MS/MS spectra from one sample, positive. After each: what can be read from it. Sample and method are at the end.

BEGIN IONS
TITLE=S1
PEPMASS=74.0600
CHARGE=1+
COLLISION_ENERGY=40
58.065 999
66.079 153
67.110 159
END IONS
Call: The ion is C3H8NO+. A better scan would help confirm this. Retention 11.2 min.

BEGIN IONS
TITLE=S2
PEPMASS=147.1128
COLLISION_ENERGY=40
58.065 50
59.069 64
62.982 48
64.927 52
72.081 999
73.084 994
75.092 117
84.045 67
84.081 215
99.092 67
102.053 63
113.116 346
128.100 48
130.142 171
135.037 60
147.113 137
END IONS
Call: The ion is C6H15N2O2+. The spectrum may be mixed. Retention 11.5 min.

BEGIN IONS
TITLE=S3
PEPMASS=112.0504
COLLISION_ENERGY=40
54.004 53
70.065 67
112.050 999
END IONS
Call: The ion is C4H6N3O+. A better scan would help confirm this. Retention 11.5 min.

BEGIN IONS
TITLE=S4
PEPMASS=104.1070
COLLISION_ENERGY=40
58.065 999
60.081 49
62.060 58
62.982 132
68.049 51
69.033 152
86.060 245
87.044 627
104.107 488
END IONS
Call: Likely Choline, C[N+](C)(C)CCO or a close isomer (C5H14NO, [M]+). The spectrum may be mixed. Retention 11.5 min.

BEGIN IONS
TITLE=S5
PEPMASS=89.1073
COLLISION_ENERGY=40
72.044 208
72.081 999 C4H10N+ loss of NH3
END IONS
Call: [M+H]+ of C4H12N2; a weak lead is Putrescine, NCCCCN or something close to it. Likely class: Organonitrogen compounds. The spectrum may be mixed. Retention 11.6 min.
Candidates for C4H12N2 [M+H]+, with the chance of each: Putrescine, NCCCCN: 0.46 | not listed: 0.54

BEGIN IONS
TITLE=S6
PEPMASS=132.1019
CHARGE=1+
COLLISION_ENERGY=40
69.070 68 C5H9+ loss of CH5NO2
86.096 999 C5H12N+ loss of CH2O2
132.102 22 C6H14NO2+ (precursor)
END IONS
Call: [M+H]+ of C6H13NO2; a weak lead is Isoleucine, CCC(C)C(N)C(=O)O or something close to it. Likely class: Carboxylic acids and derivatives. Retention 11.6 min.
Candidates for C6H13NO2 [M+H]+, with the chance of each: Isoleucine, CCC(C)C(N)C(=O)O: 0.53 | Leucine, CC(C)CC(N)C(=O)O: 0.09 | Norleucine, CCCCC(N)C(=O)O: 0.03 | not listed: 0.35

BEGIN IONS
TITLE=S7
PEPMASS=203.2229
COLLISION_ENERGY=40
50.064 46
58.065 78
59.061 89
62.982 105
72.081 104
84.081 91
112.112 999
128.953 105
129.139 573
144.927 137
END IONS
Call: The ion is C10H27N4+. Some main peaks are unassigned, so the spectrum may be mixed. The spectrum may be mixed. Retention 11.6 min.

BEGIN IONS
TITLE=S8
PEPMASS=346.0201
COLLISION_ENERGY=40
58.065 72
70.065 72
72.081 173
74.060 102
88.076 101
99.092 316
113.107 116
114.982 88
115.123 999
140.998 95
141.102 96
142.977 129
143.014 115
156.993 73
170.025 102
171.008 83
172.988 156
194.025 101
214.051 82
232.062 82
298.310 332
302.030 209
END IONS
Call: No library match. Formula: undetermined. Neutral losses: CO2 to 302.030. Small ions: 141.102 C7H13N2O+, 115.123 C6H15N2+, 113.107 C6H13N2+, 99.092 C5H11N2+, 88.076 C4H10NO+, 74.060 C3H8NO+, 72.081 C4H10N+, 70.065 C4H8N+, 58.065 C3H8N+. Retention 11.8 min.

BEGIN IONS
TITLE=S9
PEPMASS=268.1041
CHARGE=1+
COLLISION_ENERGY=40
136.062 999 C5H6N5+
END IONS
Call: The ion is C10H14N5O4+. A better scan would help confirm this. Retention 11.9 min.
Candidates for C10H13N5O4 [M+H]+, with the chance of each: 2-(hydroxymethyl)-5-(2-imino-1H-purin-9-yl)oxolane-3,4-diol, N=c1nc2c(c[nH]1)ncn2C1OC(CO)C(O)C1O: 0.11 | Adenosine, Nc1ncnc2c1ncn2C1OC(CO)C(O)C1O: 0.07 | 2-(6-aminopurin-9-yl)oxane-3,4,5-triol, Nc1ncnc2c1ncn2C1OCC(O)C(O)C1O: 0.04 | not listed: 0.78

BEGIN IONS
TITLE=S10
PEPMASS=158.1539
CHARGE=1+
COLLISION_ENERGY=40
53.931 13
57.070 38 C4H9+
58.065 416 C3H8N+
59.000 13
61.090 13
70.065 342 C4H8N+ loss of C5H12O
72.081 502 C4H10N+ loss of C5H10O
73.948 16
84.081 364 C5H10N+ loss of C4H10O
85.065 43 C5H9O+ loss of C4H11N
86.096 29 C5H12N+ loss of C4H8O
89.107 325
91.890 16
95.086 25 C7H11+ loss of C2H9NO
98.096 104 C6H12N+ loss of C3H8O
102.091 53 C5H12NO+ loss of C4H8
110.096 26 C7H12N+ loss of C2H8O
112.112 16
115.123 37
118.051 19
123.117 92 C9H15+ loss of H2O + NH3
158.154 999 C9H20NO+ (precursor)
END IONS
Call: Likely formula C9H19NO ([M+H]+, ion C9H20NO+). Retention 12.0 min.
Candidates for C9H19NO [M+H]+, with the chance of each: 2,2,6,6-Tetramethyl-4-piperidinol, CC1(C)CC(O)CC(C)(C)N1: 0.44 | not listed: 0.56

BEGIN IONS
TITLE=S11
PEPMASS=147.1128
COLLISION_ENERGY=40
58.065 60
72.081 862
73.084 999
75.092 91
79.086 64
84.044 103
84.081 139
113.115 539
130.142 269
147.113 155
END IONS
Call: The ion is C6H15N2O2+. Some main peaks are unassigned, so the spectrum may be mixed. The spectrum may be mixed. Retention 12.0 min.

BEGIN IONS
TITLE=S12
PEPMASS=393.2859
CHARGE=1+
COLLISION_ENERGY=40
57.070 57 C4H9+
209.128 50 C11H17N2O2+
275.175 23
292.202 61 C16H26N3O2+
293.186 105 C16H25N2O3+
302.186 169
358.249 31
376.259 999 C21H34N3O3+ loss of NH3
END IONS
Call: Tentatively CC(C)(C)C(=O)Nc1cc(NC(=O)C(C)(C)C)cc(NC(=O)C(C)(C)C)c1 (C21H33N3O3, [M+NH4]+). Likely class: Benzene and substituted derivatives. Retention 12.2 min.
Candidates for C21H33N3O3 [M+NH4]+, with the chance of each: CC(C)(C)C(=O)Nc1cc(NC(=O)C(C)(C)C)cc(NC(=O)C(C)(C)C)c1: 0.65 | N-[3,5-bis(2-methylbutanoylamino)phenyl]-2-methylbutanamide, CCC(C)C(=O)Nc1cc(NC(=O)C(C)CC)cc(NC(=O)C(C)CC)c1: 0.05 | not listed: 0.30

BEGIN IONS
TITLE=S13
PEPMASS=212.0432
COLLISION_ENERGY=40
89.060 999
90.055 465 C3H8NO2+
114.066 326 C4H8N3O+ loss of H3PO4
122.995 127
123.979 174 CH3NO4P+ loss of C3H8N2O
133.086 116
135.117 104
196.878 109
END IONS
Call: [M+H]+ of C4H10N3O5P, probably Phosphocreatine, CN(CC(=O)O)C(=N)NP(=O)(O)O. Likely class: Carboxylic acids and derivatives. The spectrum may be mixed. Retention 12.2 min.
Candidates for C4H10N3O5P [M+H]+, with the chance of each: Phosphocreatine, CN(CC(=O)O)C(=N)NP(=O)(O)O: 0.84 | not listed: 0.16

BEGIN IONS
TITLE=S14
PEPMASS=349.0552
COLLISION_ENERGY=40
56.965 335
59.060 180 C2H7N2+
110.124 179
137.046 487 C5H5N4O+
142.032 245
146.013 221
164.023 198
199.075 265
225.054 999
229.210 196
243.065 621
269.045 358
287.056 415
END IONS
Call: Ion formula probably C10H14N4O8P+. A better scan would help confirm this. Retention 12.3 min.
Candidates for C10H13N4O8P [M+H]+, with the chance of each: Inosine-5'-monophosphate, O=c1nc[nH]c2c1ncn2C1OC(COP(=O)(O)O)C(O)C1O: 0.43 | not listed: 0.57

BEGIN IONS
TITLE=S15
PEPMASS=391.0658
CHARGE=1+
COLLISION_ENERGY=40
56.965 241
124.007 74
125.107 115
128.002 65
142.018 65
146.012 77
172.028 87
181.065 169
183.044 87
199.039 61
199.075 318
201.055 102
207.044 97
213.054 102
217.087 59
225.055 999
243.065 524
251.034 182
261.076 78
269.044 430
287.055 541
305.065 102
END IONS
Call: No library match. Formula: undetermined. Neutral losses: C3H2O3 to 305.065. Small ions: 125.107 C7H13N2+. Retention 12.3 min.

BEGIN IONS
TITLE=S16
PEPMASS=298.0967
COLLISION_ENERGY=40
61.011 86 C2H5S+
66.071 66
87.044 262 C4H7O2+
136.062 999 C5H6N5+
172.952 148
179.195 74
185.994 71
END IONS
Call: Likely 5'-methylthioadenosine, CSCC1OC(n2cnc3c(N)ncnc32)C(O)C1O or a close isomer (C11H15N5O3S, [M+H]+). Retention 12.3 min.
Candidates for C11H15N5O3S [M+H]+, with the chance of each: 5'-methylthioadenosine, CSCC1OC(n2cnc3c(N)ncnc32)C(O)C1O: 0.22 | not listed: 0.78

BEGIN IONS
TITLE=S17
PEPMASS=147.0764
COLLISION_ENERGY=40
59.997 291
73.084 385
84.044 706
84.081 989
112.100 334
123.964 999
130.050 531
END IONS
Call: The ion is C5H11N2O3+. Retention 12.5 min.

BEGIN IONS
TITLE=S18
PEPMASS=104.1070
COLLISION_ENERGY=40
58.065 999 C3H8N+ loss of C2H6O
60.081 89 C3H10N+ loss of C2H4O
62.060 43 C2H8NO+ loss of C3H6
69.033 142
86.060 251
87.044 571
94.070 44
95.871 44
104.107 577 C5H14NO+ (precursor)
END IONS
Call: Likely Choline, C[N+](C)(C)CCO or a close isomer (C5H14NO, [M]+). Likely class: Organonitrogen compounds. The spectrum may be mixed. Retention 12.7 min.
Candidates for C5H14NO [M]+, with the chance of each: Choline, C[N+](C)(C)CCO: 0.47 | not listed: 0.53

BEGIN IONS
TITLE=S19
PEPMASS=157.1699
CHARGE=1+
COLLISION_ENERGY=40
58.065 999 C3H8N+ loss of C6H13N
70.065 150 C4H8N+ loss of C5H13N
84.081 53 C5H10N+ loss of C4H11N
115.087 37
116.071 165
129.165 23
140.143 988 C9H18N+ loss of NH3
157.170 797 C9H21N2+ (precursor)
END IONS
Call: Tentatively 4-Amino-2,2,6,6-tetramethylpyridine, CC1(C)CC(N)CC(C)(C)N1 (C9H20N2, [M+H]+). Retention 12.7 min.
Candidates for C9H20N2 [M+H]+, with the chance of each: 4-Amino-2,2,6,6-tetramethylpyridine, CC1(C)CC(N)CC(C)(C)N1: 0.52 | not listed: 0.48

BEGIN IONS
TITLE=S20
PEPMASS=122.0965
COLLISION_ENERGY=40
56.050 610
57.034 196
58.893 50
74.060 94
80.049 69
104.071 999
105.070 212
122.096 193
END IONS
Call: The ion is C8H12N+. The spectrum may be mixed. Retention 12.8 min.

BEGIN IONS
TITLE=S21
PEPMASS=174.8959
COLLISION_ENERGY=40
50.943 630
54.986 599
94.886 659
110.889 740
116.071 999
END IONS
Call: Likely inorganic or metal-containing ion. Retention 13.4 min.

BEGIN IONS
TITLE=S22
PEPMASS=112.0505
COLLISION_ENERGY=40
95.024 118 C4H3N2O+ loss of NH3
103.726 73
112.051 999 C4H6N3O+ (precursor)
END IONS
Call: Likely formula C4H5N3O ([M+H]+, ion C4H6N3O+). A better scan would help confirm this. Retention 13.4 min.
Candidates for C4H5N3O [M+H]+, with the chance of each: Cytosine, N=c1ccnc(O)[nH]1: 0.27 | not listed: 0.73

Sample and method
Species: Homo sapiens
MS platform: Thermo Q Exactive Plus Orbitrap
Run details: clinical group: glioblastoma; material: tumor-infiltrating myeloid cells; chromatography: HILIC; Water''s Xbridge amide (100 x 3mm, 3.5 um); treatment: Tumor
Dataset: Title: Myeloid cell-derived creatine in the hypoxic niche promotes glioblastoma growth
